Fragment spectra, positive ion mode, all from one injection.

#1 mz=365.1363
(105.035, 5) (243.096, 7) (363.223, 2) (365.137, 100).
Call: Tentative composition C20H22NaO5+. This scan alone may not settle the call. RT = 623 s

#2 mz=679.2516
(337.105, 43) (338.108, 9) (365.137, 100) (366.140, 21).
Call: Tentative formulas, best first: C40H39O10+ (score 0.11, explains 96%). RT = 638 s

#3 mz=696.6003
(89.061, 61) (133.087, 100) (141.166, 15) [C10H21+] (177.113, 52) (211.240, 12) [C15H31+] (371.224, 23) (524.357, 12) (679.576, 34) [C38H79O9+ loss of NH3] (680.574, 15) [C37H78NO9+ loss of CH4] (696.593, 27) [precursor].
Call: Ion C38H82NO9+, likely [M+NH4]+ of C38H78O9; structure open. Class: Organooxygen compounds. Confidence 0.81. RT = 635 s.
Possible structures for C38H78O9 [M+NH4]+ (probability): CCCCCCCCCCCCCCCCCCCCCCOCCOCCOCCOCCOCCOCCOCCOCCO (in silico) 0.12 | something else 0.88

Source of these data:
Organism: Homo sapiens
Mass spectrometer: maXis
Preparation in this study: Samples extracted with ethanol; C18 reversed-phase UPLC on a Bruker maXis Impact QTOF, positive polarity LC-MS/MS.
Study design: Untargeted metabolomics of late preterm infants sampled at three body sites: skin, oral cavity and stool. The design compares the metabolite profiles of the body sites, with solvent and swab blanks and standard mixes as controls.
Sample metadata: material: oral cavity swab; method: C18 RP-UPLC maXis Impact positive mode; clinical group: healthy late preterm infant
